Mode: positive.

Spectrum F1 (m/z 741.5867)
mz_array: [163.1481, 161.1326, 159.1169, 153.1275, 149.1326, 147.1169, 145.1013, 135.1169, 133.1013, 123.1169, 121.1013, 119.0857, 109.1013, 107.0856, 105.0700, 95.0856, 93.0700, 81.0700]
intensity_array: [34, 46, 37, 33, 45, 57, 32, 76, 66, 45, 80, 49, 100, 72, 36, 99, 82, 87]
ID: Candidate ion formulas, none certain: C43H81O9+, score 0.80. Top candidate: [M+H]+ of C43H80O9. Under C43H81O9+: fragments: 163.1481 C12H19+, 161.1326 C12H17+, 159.1169 C12H15+, 153.1275 C10H17O+, 149.1326 C11H17+, 145.1013 C11H13+, 119.0857 C9H11+, 109.1013 C8H13+, 107.0856 C8H11+, 105.0700 C8H9+, 95.0856 C7H11+, 93.0700 C7H9+, 81.0700 C6H9+. It comes off at 348 s.

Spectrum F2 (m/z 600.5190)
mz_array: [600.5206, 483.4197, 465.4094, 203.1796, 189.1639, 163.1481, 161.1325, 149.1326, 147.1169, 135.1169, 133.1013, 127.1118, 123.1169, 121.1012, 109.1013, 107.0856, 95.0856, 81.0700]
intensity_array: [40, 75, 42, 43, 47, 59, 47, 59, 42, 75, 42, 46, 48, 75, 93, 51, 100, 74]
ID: Ion formula probably C35H70NO6+. The call may need more than this one scan. It comes off at 348 s.
Peak assignments: 600.5206 C35H70NO6+ precursor | 483.4197 C33H55O2+ | 203.1796 C15H23+ | 189.1639 C14H21+ | 163.1481 C12H19+ | 161.1325 C12H17+ | 149.1326 C11H17+ | 127.1118 C8H15O+ | 109.1013 C8H13+ | 107.0856 C8H11+ | 95.0856 C7H11+ | 81.0700 C6H9+

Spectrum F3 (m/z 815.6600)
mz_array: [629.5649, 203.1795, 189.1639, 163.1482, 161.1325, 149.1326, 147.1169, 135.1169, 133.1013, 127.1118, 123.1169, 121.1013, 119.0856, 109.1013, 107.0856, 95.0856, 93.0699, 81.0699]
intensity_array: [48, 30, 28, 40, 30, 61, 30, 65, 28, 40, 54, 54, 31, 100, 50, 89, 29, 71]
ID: Fragments with one fitting formula: 163.1482 C12H19+, 161.1325 C12H17+, 149.1326 C11H17+, 127.1118 C8H15O+, 119.0856 C9H11+, 109.1013 C8H13+, 107.0856 C8H11+, 95.0856 C7H11+, 93.0699 C7H9+, 81.0699 C6H9+. It comes off at 349 s.

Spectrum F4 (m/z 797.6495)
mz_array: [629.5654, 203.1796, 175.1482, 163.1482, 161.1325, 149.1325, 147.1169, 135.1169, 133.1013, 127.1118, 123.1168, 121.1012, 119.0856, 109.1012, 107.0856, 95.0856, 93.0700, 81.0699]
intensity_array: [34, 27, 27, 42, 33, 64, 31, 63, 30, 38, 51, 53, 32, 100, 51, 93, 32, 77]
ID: Fragments with one fitting formula: 163.1482 C12H19+, 161.1325 C12H17+, 149.1325 C11H17+, 127.1118 C8H15O+, 119.0856 C9H11+, 109.1012 C8H13+, 107.0856 C8H11+, 95.0856 C7H11+, 93.0700 C7H9+, 81.0699 C6H9+. It comes off at 349 s.

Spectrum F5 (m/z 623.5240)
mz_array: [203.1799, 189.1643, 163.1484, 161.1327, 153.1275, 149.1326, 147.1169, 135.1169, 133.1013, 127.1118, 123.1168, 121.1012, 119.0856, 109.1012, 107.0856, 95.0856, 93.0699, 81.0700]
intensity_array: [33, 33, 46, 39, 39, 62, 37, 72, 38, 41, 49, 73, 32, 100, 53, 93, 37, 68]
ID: Candidate ion formulas, none certain: C38H71O6+, score 0.85. Under C38H71O6+: fragment formulas: 203.1799 C15H23+, 189.1643 C14H21+, 163.1484 C12H19+, 161.1327 C12H17+, 153.1275 C10H17O+, 149.1326 C11H17+, 127.1118 C8H15O+, 119.0856 C9H11+, 109.1012 C8H13+, 107.0856 C8H11+, 95.0856 C7H11+, 93.0699 C7H9+, 81.0700 C6H9+. It comes off at 349 s.

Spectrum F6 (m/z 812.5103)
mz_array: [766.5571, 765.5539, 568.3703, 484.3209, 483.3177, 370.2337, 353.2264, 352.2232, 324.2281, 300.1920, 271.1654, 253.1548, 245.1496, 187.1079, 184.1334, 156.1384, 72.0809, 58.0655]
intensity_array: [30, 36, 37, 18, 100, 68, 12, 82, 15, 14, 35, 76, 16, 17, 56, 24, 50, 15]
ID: Fragments with one fitting formula: 156.1384 C9H18NO+, 72.0809 C4H10N+, 58.0655 C3H8N+. It comes off at 350 s.

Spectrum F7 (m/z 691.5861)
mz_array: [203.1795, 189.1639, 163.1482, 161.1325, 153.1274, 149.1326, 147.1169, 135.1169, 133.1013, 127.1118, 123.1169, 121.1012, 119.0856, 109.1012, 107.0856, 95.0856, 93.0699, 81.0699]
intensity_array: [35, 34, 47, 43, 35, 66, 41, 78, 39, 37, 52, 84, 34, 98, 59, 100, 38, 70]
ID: Candidate ion formulas, none certain: C43H79O6+, score 0.60. Top candidate: [M+H]+ of C43H78O6. Under C43H79O6+: main product ions: 203.1795 C15H23+, 189.1639 C14H21+, 163.1482 C12H19+, 161.1325 C12H17+, 153.1274 C10H17O+, 149.1326 C11H17+, 127.1118 C8H15O+, 119.0856 C9H11+, 109.1012 C8H13+, 107.0856 C8H11+, 95.0856 C7H11+, 93.0699 C7H9+, 81.0699 C6H9+. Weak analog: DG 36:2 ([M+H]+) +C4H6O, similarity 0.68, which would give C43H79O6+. It comes off at 351 s.

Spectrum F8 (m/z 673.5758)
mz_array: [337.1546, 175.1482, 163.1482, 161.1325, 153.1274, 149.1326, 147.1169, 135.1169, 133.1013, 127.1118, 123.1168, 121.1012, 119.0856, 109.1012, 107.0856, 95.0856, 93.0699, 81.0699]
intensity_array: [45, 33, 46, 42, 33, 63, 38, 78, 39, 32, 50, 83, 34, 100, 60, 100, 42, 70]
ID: Ion formula probably C38H77N2O7+. Another ion of the same compound would help confirm this. It comes off at 351 s.
Peak assignments: 175.1482 C13H19+ | 163.1482 C12H19+ | 161.1325 C12H17+ | 153.1274 C10H17O+ | 149.1326 C11H17+ | 127.1118 C8H15O+ | 119.0856 C9H11+ | 109.1012 C8H13+ | 107.0856 C8H11+ | 95.0856 C7H11+ | 93.0699 C7H9+ | 81.0699 C6H9+

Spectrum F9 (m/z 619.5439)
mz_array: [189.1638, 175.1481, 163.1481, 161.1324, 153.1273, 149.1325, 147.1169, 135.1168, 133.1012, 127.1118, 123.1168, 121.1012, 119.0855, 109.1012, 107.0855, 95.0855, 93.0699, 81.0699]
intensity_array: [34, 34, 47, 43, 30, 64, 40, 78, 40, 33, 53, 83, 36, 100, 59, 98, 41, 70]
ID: Ion formula probably C38H71N2O4+. Another ion of the same compound would help confirm this. It comes off at 353 s.
Peak assignments: 189.1638 C14H21+ | 175.1481 C13H19+ | 163.1481 C12H19+ | 161.1324 C12H17+ | 153.1273 C10H17O+ | 149.1325 C11H17+ | 127.1118 C8H15O+ | 119.0855 C9H11+ | 109.1012 C8H13+ | 107.0855 C8H11+ | 95.0855 C7H11+ | 93.0699 C7H9+ | 81.0699 C6H9+

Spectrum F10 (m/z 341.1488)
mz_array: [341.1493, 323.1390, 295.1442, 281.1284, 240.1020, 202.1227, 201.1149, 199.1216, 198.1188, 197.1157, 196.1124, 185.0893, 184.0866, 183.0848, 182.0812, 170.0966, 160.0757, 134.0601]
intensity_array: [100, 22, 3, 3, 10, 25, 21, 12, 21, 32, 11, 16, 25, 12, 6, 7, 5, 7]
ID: Composition C19H21N2O4+; not identified further. May be an in-source fragment. It comes off at 354 s.

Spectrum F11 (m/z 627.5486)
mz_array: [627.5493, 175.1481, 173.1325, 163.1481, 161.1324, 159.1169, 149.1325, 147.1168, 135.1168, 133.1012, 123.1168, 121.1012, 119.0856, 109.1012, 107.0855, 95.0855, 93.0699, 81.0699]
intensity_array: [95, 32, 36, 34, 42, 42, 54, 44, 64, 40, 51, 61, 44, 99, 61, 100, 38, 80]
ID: Fragments with one fitting formula: 173.1325 C13H17+, 163.1481 C12H19+, 161.1324 C12H17+, 159.1169 C12H15+, 149.1325 C11H17+, 119.0856 C9H11+, 109.1012 C8H13+, 107.0855 C8H11+, 95.0855 C7H11+, 93.0699 C7H9+, 81.0699 C6H9+. Candidate ion formulas, none certain: C45H71O+, score 0.18. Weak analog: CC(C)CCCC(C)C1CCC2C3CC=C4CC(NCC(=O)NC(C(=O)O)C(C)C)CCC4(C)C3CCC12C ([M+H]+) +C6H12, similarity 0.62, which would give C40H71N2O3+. It comes off at 354 s.

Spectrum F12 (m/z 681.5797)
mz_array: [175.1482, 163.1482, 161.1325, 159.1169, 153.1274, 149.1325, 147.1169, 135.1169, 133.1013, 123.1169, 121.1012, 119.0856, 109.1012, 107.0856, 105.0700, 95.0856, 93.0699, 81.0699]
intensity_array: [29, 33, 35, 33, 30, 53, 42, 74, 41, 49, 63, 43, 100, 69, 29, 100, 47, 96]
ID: Fragments with one fitting formula: 163.1482 C12H19+, 161.1325 C12H17+, 159.1169 C12H15+, 153.1274 C10H17O+, 149.1325 C11H17+, 119.0856 C9H11+, 109.1012 C8H13+, 107.0856 C8H11+, 105.0700 C8H9+, 95.0856 C7H11+, 93.0699 C7H9+, 81.0699 C6H9+. Candidate ion formulas, none certain: C45H77O4+, score 0.32. It comes off at 355 s.

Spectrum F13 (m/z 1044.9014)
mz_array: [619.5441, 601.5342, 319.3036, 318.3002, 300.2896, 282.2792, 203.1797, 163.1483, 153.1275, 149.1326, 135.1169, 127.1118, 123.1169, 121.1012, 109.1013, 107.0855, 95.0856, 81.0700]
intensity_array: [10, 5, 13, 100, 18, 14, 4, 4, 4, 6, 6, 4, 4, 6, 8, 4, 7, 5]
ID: Fragments with one fitting formula: 149.1326 C11H17+, 109.1013 C8H13+, 95.0856 C7H11+. It comes off at 356 s.

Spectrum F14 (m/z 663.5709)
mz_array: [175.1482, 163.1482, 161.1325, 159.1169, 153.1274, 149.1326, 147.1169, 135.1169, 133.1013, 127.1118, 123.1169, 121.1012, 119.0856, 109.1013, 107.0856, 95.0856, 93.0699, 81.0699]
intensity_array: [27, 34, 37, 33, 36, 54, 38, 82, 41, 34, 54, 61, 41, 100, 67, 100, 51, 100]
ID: Ion formula probably C45H75O3+. It comes off at 357 s.
Peak assignments: 175.1482 C13H19+ | 163.1482 C12H19+ | 161.1325 C12H17+ | 159.1169 C12H15+ | 153.1274 C10H17O+ | 149.1326 C11H17+ | 127.1118 C8H15O+ | 119.0856 C9H11+ | 109.1013 C8H13+ | 107.0856 C8H11+ | 95.0856 C7H11+ | 93.0699 C7H9+ | 81.0699 C6H9+

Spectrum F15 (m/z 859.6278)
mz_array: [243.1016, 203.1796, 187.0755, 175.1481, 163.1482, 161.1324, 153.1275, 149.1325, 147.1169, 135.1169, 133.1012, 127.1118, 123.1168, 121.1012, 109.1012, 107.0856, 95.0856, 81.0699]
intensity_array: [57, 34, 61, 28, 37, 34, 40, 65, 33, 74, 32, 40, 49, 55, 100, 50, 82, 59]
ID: Fragments with one fitting formula: 163.1482 C12H19+, 161.1324 C12H17+, 153.1275 C10H17O+, 149.1325 C11H17+, 127.1118 C8H15O+, 109.1012 C8H13+, 107.0856 C8H11+, 95.0856 C7H11+, 81.0699 C6H9+. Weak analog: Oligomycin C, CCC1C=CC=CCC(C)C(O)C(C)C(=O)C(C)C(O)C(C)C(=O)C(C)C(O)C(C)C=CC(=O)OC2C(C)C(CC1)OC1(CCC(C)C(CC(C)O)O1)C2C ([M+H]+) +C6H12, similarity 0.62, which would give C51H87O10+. It comes off at 358 s.

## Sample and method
Sample origin: Alternaria
Instrument: Q Exactive
Extract: ethyl acetate
Time: 3 weeks
Material: fungal culture extract
Method: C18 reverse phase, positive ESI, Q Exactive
Project: Chemical and Genetic Fungal Diversity
MassIVE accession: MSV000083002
